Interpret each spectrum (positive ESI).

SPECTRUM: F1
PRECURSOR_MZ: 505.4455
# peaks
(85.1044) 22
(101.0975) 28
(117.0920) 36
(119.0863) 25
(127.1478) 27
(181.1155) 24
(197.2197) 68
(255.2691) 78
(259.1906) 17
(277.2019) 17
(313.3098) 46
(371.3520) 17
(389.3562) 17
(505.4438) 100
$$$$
Ion formula probably C29H61O6+. This scan alone may not settle the call. Eluted at 8.8 min.

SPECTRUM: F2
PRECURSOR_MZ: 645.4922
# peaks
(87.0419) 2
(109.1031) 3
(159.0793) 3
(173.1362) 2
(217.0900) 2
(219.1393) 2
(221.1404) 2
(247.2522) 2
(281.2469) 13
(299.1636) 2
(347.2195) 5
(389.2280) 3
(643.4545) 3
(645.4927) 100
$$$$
Ion formula probably C34H70NaO9+. This ion alone may not settle the call. Eluted at 8.5 min.

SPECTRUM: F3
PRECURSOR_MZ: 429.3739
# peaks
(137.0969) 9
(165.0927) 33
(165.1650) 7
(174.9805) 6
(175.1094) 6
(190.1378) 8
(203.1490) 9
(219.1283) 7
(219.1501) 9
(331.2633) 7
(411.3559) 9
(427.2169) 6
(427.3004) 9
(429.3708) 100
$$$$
Ion formula C29H49O2+; adduct and structure open. This scan alone may not settle the call. Eluted at 9.7 min.

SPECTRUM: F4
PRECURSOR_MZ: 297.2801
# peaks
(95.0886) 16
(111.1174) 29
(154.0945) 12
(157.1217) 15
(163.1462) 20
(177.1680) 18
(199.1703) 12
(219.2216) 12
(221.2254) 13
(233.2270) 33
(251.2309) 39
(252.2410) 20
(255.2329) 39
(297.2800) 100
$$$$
Ion formula C19H37O2+; adduct and structure open. This scan alone may not settle the call. Eluted at 8.6 min.

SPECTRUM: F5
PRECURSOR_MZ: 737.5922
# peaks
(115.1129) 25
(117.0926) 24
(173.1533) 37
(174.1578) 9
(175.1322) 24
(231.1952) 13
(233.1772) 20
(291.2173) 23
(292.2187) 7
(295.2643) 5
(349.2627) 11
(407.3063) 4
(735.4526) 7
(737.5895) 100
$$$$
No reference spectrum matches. No formula scored well. Small ions: 115.1129 C7H15O+. Eluted at 9.7 min.

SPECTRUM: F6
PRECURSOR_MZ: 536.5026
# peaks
(141.0890) 15
(252.2661) 39 [C17H34N+]
(262.2515) 23 [C18H32N+]
(264.2692) 100 [C18H34N+]
(265.2759) 54
(274.8013) 19
(281.2937) 18
(282.2741) 16
(311.3009) 17
(357.2728) 16
(507.4897) 16
(518.4933) 27 [C34H64NO2+ loss of H2O]
(519.5004) 28
(534.4938) 17
$$$$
Likely the lipid Cer 34:2;O2 (C34H65NO3, [M+H]+). Eluted at 9.5 min.

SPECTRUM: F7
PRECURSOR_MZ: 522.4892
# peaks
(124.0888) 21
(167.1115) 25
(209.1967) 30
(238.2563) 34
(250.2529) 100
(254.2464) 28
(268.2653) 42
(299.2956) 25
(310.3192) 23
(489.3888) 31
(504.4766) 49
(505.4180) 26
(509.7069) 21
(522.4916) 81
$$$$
Likely the lipid Cer 33:2;O2 (C33H63NO3, [M+H]+). Eluted at 9.3 min.

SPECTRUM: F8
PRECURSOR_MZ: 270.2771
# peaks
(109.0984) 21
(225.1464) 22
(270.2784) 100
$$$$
Ion formula probably C17H36NO+. This scan alone may not settle the call. Eluted at 9.2 min.

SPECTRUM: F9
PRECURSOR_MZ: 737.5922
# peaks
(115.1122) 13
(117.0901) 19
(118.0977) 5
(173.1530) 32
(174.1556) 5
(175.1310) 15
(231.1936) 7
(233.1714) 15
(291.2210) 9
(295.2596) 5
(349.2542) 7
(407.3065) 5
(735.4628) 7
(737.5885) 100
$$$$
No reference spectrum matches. No formula scored well. Small ions: 118.0977 C4H12N3O+, 115.1122 C7H15O+. Eluted at 9.7 min.

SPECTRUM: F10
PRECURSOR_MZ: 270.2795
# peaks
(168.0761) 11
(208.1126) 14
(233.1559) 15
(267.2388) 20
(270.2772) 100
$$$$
Ion formula probably C17H36NO+. This scan alone may not settle the call. Eluted at 9.3 min.

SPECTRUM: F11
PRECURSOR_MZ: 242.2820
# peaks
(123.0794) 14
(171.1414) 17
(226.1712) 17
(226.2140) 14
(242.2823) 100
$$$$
Ion formula probably C16H36N+. This scan alone may not settle the call. Eluted at 9.9 min.

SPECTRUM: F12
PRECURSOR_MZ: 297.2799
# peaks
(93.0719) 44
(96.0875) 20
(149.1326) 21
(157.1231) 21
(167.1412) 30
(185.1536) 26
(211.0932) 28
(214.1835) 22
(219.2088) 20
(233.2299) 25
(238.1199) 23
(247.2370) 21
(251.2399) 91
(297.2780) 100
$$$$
Ion formula probably C19H37O2+. This scan alone may not settle the call. Much of the strong signal is not assigned to this ion. Eluted at 8.6 min.

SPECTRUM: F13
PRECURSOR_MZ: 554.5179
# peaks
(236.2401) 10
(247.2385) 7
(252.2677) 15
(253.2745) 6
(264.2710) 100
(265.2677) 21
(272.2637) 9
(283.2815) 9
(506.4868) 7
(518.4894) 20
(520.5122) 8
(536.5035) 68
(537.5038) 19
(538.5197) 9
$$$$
Ion formula C34H68NO4+; adduct and structure open. This scan alone may not settle the call. Eluted at 9.5 min.

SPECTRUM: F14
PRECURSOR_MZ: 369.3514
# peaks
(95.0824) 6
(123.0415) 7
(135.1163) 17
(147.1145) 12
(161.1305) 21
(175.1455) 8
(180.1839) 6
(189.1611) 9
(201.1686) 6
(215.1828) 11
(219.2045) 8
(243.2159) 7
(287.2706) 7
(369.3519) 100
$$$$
Ion formula C27H45+; adduct and structure open. Eluted at 9.6 min.

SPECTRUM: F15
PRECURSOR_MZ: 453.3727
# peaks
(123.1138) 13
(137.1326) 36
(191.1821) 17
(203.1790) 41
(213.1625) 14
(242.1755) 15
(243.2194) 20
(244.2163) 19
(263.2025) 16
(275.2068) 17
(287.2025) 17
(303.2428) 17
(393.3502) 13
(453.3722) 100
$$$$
Likely formula C31H48O2 ([M+H]+, ion C31H49O2+). Eluted at 9.0 min.

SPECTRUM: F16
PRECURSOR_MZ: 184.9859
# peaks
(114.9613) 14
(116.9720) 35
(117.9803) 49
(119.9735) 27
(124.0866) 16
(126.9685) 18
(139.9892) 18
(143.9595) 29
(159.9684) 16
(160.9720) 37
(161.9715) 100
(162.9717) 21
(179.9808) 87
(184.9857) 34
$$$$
Likely inorganic or metal-containing ion. Eluted at 10.0 min.

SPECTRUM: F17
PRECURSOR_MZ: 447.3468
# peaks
(86.1035) 4
(95.0907) 8
(103.0398) 6 [C4H7O3+]
(141.1604) 10
(149.0241) 100 [C8H5O3+]
(150.0271) 15
(167.0344) 59 [C8H7O4+]
(168.0368) 8
(271.1472) 5
(297.1652) 6
(360.0407) 5
(380.1824) 8
(445.2359) 24
(445.3607) 4
$$$$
Likely formula C28H46O4 ([M+H]+, ion C28H47O4+). This scan alone may not settle the call. Eluted at 9.2 min.

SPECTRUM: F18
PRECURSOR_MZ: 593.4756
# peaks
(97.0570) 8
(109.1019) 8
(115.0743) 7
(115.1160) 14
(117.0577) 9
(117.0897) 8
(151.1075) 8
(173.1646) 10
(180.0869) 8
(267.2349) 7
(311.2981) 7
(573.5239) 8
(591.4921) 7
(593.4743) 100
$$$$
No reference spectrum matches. No formula scored well. Small ions: 109.1019 C8H13+. Eluted at 9.7 min.

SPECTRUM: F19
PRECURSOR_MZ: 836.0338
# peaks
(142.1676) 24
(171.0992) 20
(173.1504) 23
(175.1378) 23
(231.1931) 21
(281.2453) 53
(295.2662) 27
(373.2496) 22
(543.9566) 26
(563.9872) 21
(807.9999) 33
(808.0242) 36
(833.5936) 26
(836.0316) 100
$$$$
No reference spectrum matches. No formula scored well. Mass differences fit C2H4 to 807.9999. Eluted at 9.3 min.

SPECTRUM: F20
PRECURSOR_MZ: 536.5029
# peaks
(96.0844) 7
(97.1000) 6 [C7H13+]
(117.0851) 10
(253.0410) 7
(253.2138) 7 [C16H29O2+]
(256.2577) 7
(262.2469) 8
(263.2249) 7
(280.2627) 43 [C18H34NO+]
(298.2735) 40 [C18H36NO2+]
(421.2225) 11
(477.2901) 23
(518.4948) 15 [C34H64NO2+ loss of H2O]
(536.5015) 100 [C34H66NO3+ (precursor)]
$$$$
Ion formula C34H66NO3+; adduct and structure open. Eluted at 8.9 min.

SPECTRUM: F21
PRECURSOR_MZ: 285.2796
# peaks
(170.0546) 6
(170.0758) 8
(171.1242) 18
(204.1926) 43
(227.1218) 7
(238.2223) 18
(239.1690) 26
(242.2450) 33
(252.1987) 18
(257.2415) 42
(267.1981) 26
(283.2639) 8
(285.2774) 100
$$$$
Ion formula C18H37O2+; adduct and structure open. This scan alone may not settle the call. Eluted at 8.7 min.

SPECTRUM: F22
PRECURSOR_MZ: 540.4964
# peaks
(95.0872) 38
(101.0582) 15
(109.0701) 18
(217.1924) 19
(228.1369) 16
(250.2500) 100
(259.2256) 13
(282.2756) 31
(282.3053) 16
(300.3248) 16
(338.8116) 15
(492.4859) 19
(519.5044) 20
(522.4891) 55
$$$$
Ion formula C33H66NO4+; adduct and structure open. Much of the strong signal is not assigned to this ion. Eluted at 9.3 min.

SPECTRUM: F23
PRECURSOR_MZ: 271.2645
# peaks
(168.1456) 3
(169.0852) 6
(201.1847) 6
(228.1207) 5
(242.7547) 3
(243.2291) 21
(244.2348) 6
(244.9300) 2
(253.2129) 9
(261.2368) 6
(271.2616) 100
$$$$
Ion formula C17H35O2+; adduct and structure open. This scan alone may not settle the call. Eluted at 8.6 min.

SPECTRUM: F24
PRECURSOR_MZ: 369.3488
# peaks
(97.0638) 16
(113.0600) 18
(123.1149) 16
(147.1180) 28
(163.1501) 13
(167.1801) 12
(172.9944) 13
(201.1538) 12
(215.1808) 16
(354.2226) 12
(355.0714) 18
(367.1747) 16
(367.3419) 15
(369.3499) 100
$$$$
Ion formula probably C27H45+. This scan alone may not settle the call. Eluted at 8.9 min.

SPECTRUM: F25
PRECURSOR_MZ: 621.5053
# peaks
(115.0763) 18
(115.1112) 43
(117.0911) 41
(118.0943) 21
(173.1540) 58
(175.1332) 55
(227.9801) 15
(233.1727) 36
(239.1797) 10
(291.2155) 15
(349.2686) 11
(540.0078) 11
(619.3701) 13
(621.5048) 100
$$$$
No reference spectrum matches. No formula scored well. Small ions: 115.0763 C6H11O2+. Eluted at 8.9 min.

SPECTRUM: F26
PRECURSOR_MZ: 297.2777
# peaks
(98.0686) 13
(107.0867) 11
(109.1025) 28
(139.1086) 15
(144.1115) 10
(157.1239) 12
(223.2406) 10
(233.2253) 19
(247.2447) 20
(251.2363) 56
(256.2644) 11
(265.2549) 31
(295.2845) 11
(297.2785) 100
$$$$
Ion formula C19H37O2+; adduct and structure open. Eluted at 8.7 min.

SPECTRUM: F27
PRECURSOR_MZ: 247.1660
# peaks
(124.0871) 100 [C6H10N3+]
(125.0859) 5
(165.1115) 6
(187.0191) 5
(206.1457) 7
(247.1678) 88 [C12H19N6+ (precursor)]
$$$$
Ion formula C12H19N6+; adduct and structure open. This scan alone may not settle the call. Eluted at 9.9 min.

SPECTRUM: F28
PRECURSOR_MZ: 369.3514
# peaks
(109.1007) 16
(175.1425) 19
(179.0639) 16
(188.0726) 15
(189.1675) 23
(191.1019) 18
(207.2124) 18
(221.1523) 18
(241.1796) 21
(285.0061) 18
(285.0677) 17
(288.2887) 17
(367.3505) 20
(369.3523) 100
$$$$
Ion formula probably C27H45+. This scan alone may not settle the call. Eluted at 9.0 min.

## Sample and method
Sample origin: Homo sapiens
Mass spectrometer: maXis
Study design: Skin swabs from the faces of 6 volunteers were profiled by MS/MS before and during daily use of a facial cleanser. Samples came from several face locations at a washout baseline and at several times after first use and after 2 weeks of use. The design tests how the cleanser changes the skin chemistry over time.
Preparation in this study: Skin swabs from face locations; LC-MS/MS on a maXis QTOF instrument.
This injection: treatment: Colgate facial cleanser; time: day 14, 0 hours after use; material: facial skin swab
Title: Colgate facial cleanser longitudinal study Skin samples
